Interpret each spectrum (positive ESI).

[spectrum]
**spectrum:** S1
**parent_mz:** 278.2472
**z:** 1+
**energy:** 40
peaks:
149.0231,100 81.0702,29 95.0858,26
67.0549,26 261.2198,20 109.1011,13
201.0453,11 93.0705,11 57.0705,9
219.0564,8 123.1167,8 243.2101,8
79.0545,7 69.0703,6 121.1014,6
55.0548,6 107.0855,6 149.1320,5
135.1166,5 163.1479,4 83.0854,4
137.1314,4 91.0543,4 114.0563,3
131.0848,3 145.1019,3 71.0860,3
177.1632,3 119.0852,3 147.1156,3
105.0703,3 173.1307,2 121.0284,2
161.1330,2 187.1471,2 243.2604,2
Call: Tentative composition C18H32NO+. It comes off at 6.2 min.

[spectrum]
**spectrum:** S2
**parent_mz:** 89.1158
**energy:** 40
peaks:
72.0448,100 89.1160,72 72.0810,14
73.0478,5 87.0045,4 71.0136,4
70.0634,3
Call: Unknown. It comes off at 6.2 min.

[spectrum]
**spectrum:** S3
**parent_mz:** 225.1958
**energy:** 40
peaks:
225.1954,100(C13H25N2O+ precursor) 102.1279,37(C6H16N+) 100.1125,29(C6H14N+ from *NC1CCCCC1)
165.0879,25 83.0859,18(C6H11+ from *C1CCCCC1) 61.0402,16
55.0546,14(C4H7+) 69.0701,10(C5H9+) 143.1172,9(C7H15N2O+ from *NC(=O)NC1CCCCC1)
165.9766,8 88.1116,6(C5H14N+) 191.1789,6
209.1898,6 57.0701,6(C4H9+) 183.9875,5
97.1012,5(C7H13+) 167.1041,4 95.0854,4(C7H11+)
144.1377,4(C8H18NO+) 81.0700,3(C6H9+) 79.0540,3(C6H7+)
60.0811,3(C3H10N+) 121.1008,3(C9H13+) 135.1155,3
93.0704,3(C7H9+) 91.0536,3(C7H7+) 109.0991,2
166.0888,2
Call: Likely Dicyclohexylurea, O=C(NC1CCCCC1)NC1CCCCC1 (C13H24N2O, [M+H]+). Class: Organic carbonic acids and derivatives. It comes off at 6.2 min.
Candidates for C13H24N2O [M+H]+, with the chance of each: Dicyclohexylurea, O=C(NC1CCCCC1)NC1CCCCC1, p=0.83; something else, p=0.17

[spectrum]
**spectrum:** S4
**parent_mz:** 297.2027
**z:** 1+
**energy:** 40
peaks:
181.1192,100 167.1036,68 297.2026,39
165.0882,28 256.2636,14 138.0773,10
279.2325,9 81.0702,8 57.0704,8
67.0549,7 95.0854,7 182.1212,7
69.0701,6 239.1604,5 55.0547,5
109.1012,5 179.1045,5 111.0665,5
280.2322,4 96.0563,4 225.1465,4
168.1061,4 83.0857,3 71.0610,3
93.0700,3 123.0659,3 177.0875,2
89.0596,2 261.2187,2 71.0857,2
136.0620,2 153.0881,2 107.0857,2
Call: By mass alone: 138.0773 C5H8N5+, 95.0854 C7H11+, 81.0702 C6H9+, 69.0701 C5H9+, 67.0549 C5H7+, 57.0704 C4H9+, 55.0547 C4H7+. Tentative formulas, best first: C13H25N6O2+, score 0.33. It comes off at 6.2 min.

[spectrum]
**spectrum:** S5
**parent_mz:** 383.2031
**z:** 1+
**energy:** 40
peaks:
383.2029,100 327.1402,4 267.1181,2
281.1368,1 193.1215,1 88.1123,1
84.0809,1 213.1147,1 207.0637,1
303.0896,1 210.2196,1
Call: Neutral losses: C4H8 to 327.1402. By mass alone: 88.1123 C5H14N+, 84.0809 C5H10N+. Commonly read as 84.0809 (lysine or pipecolate immonium), though other structures fit. It comes off at 6.2 min.

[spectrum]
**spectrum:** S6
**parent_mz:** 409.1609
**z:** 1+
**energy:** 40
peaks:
409.1611,100(C22H26NaO6+ precursor) 81.0695,3(C6H9+) 136.0424,2
95.0856,1(C7H11+) 93.0701,1(C7H9+) 303.0500,1
69.0704,1(C5H9+) 67.0541,1(C5H7+) 80.9477,1
109.1020,1(C8H13+) 121.1011,1(C9H13+) 107.0859,1(C8H11+)
350.3446,1 79.0545,1(C6H7+) 85.0285,1(C4H5O2+)
Call: Likely formula C22H26O6 ([M+Na]+, ion C22H26NaO6+). It comes off at 6.2 min.
Candidates for C22H26O6 [M+Na]+, with the chance of each: eudesmin, COc1ccc(C2OCC3C(c4ccc(OC)c(OC)c4)OCC23)cc1OC, p=0.16; something else, p=0.84

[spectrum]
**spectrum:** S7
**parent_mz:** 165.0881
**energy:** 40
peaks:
165.0884,100(C6H9N6+ precursor) 120.0807,42 98.0713,12(C4H8N3+)
69.0452,12(C3H5N2+) 136.0616,10(C5H6N5+) 138.0769,10(C5H8N5+)
68.0246,8 82.0402,7(C3H4N3+) 111.0661,7(C4H7N4+)
123.0662,7(C5H7N4+) 94.0407,5(C4H4N3+) 57.0456,4(C2H5N2+)
81.0704,4 67.0544,4 95.0858,4
72.0563,3 56.0500,3(C3H6N+) 55.0295,3(C2H3N2+)
84.0557,3(C3H6N3+) 109.0512,3(C4H5N4+) 103.0544,3
97.0510,3 124.0625,2 80.9484,2
91.0546,2 109.1007,1 122.0465,1
137.0673,1 93.0705,1 105.0693,1
79.0547,1
Call: Tentative composition C6H9N6+. The call may need more than this one scan. It comes off at 6.2 min.

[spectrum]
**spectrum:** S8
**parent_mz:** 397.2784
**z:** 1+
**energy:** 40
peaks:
85.0287,100(C4H5O2+) 89.0600,61(C4H9O2+) 119.0854,24(C9H11+)
147.1011,22(C7H15O3+) 59.0496,20(C3H7O+) 60.0813,10
205.1430,7(C10H21O4+) 87.0445,6(C4H7O2+) 57.0340,5(C3H5O+)
339.2510,4 103.0750,3 90.0634,3
102.1277,3 129.0907,2 148.1031,2
144.1017,2 83.0854,2 81.0701,2
55.0545,2 69.0701,2
Call: Tentative composition C19H41O8+. It comes off at 6.2 min.
Candidates for C19H40O8 [M+H]+, with the chance of each: CC(CO)OCC(C)OCC(C)OCC(C)OCC(C)OCCOCCO (in silico), p=0.07; COCC(O)COC(C)COC(C)COC(C)COC(C)COC(C)CO, p=0.05; something else, p=0.88

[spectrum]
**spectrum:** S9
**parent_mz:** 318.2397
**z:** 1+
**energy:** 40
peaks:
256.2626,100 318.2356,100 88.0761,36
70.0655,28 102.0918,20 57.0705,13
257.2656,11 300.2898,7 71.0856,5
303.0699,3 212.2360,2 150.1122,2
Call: By mass alone: 102.0918 C5H12NO+, 88.0761 C4H10NO+, 71.0856 C5H11+, 70.0655 C4H8N+, 57.0705 C4H9+. Commonly read as 70.0655 (proline immonium), though other structures fit. The spectrum may be mixed. It comes off at 6.2 min.

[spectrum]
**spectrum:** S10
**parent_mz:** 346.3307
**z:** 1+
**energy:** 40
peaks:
346.3315,100(C20H44NO3+ precursor) 284.2942,35(C18H38NO+) 88.0759,15(C4H10NO+)
70.0656,10(C4H8N+) 102.0918,8(C5H12NO+) 57.0702,6(C4H9+)
285.2990,5 298.3105,4(C19H40NO+) 328.3214,3(C20H42NO2+)
71.0857,2(C5H11+) 58.0653,2(C3H8N+) 236.1363,1
230.8329,1 70.9117,1 112.8956,1
149.1095,1
Call: [M+H]+ of C20H43NO3; a weak lead is 2-[2-(2-hydroxyethoxy)ethyl-tetradecylamino]ethanol, CCCCCCCCCCCCCCN(CCO)CCOCCO or something close to it. It comes off at 6.2 min.
Candidates for C20H43NO3 [M+H]+, with the chance of each: 2-[2-(2-hydroxyethoxy)ethyl-tetradecylamino]ethanol, CCCCCCCCCCCCCCN(CCO)CCOCCO, p=0.53; something else, p=0.47

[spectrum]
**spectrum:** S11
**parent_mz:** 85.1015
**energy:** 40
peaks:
69.0703,100(C5H9+) 57.0705,97(C4H9+) 80.0823,61
Call: Tentative composition C6H13+. The spectrum may be mixed. It comes off at 6.2 min.

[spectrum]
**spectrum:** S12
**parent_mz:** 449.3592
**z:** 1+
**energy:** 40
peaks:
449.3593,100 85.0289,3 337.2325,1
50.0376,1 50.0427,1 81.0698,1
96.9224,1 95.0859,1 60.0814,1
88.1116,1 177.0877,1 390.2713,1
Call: Tentative composition C26H50NaO4+. Another ion of the same compound would help confirm this. It comes off at 6.2 min.

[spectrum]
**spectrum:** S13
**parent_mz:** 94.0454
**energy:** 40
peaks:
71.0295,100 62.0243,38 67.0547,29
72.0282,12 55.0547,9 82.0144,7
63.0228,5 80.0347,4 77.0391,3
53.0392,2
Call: Unknown. It comes off at 6.2 min.

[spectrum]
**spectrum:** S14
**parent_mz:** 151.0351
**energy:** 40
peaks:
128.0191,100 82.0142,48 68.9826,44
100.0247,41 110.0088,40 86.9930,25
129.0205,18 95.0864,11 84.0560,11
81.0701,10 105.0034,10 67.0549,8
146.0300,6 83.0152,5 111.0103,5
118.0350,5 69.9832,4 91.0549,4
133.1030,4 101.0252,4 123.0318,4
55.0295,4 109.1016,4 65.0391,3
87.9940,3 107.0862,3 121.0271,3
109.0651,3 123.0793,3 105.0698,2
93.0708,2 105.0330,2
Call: Likely magnesium adduct ion: MgC5H7N2O2+. It comes off at 6.2 min.

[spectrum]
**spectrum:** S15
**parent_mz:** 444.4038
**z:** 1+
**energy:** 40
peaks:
85.0287,100(C4H5O2+) 203.1270,52(C10H19O4+) 71.0858,14(C5H11+)
139.1117,12(C9H15O+) 185.1171,12(C10H17O3+) 60.0815,11
57.0703,11(C4H9+) 121.1007,9(C9H13+) 382.3676,9(C24H48NO2+)
69.0705,9(C5H9+) 55.0546,7(C4H7+) 81.0698,6(C6H9+)
97.1005,6(C7H13+) 177.0867,5 204.1307,5
70.0652,4 315.2509,4 93.0697,3
132.1028,3 57.0338,3 338.3412,3
95.0857,3 145.0485,2 86.0315,2
73.0466,2 83.0854,2 111.1165,2
303.0502,2 217.7639,2 102.0885,2
Call: Tentative composition C26H54NO4+. Class: Fatty Acyls. A better scan would help confirm this. It comes off at 6.2 min.
Candidates for C26H50O4 [M+NH4]+, with the chance of each: Dioctyl sebacate, CCCCCCCCOC(=O)CCCCCCCCC(=O)OCCCCCCCC, p=0.18; bis (2ethylhexyl) sebacate, CCCCC(CC)COC(=O)CCCCCCCCC(=O)OCC(CC)CCCC, p=0.04; bis(6-methylheptyl) decanedioate, CC(C)CCCCCOC(=O)CCCCCCCCC(=O)OCCCCCC(C)C, p=0.03; something else, p=0.75

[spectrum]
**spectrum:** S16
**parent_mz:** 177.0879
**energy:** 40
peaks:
177.0883,100(C7H9N6+ precursor) 69.0452,34(C3H5N2+) 96.0557,14(C4H6N3+)
121.1011,7 93.0698,6 80.0246,6(C3H2N3+)
55.0297,6(C2H3N2+) 107.0859,6 148.0612,4(C6H6N5+)
95.0856,4 123.0656,4(C5H7N4+) 91.0544,3
94.0400,3(C4H4N3+) 135.1165,3 82.0399,3(C3H4N3+)
79.0544,3 135.0799,3 135.9265,3
121.0507,2(C5H5N4+) 56.0499,2(C3H6N+) 136.0612,2(C5H6N5+)
81.0700,2 153.9366,2 107.0348,2(C4H3N4+)
84.0562,2(C3H6N3+) 150.0769,1(C6H8N5+) 67.0548,1
69.0702,1 70.0487,1 159.0822,1
59.0500,1 57.0449,1 149.0662,1
149.0248,1 131.0849,1 159.1152,1
Call: Likely formula C7H8N6 ([M+H]+, ion C7H9N6+). It comes off at 6.2 min.

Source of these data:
Species: Homo sapiens
Mass spectrometer: Thermo Orbitrap Exploris 120
Sample metadata: method: positive ion mode, C18; material: whole blood; chromatography: Reversed phase; ACQUITY UPLC BEH C18 (100 x 2.1mm,1.7um)
Project: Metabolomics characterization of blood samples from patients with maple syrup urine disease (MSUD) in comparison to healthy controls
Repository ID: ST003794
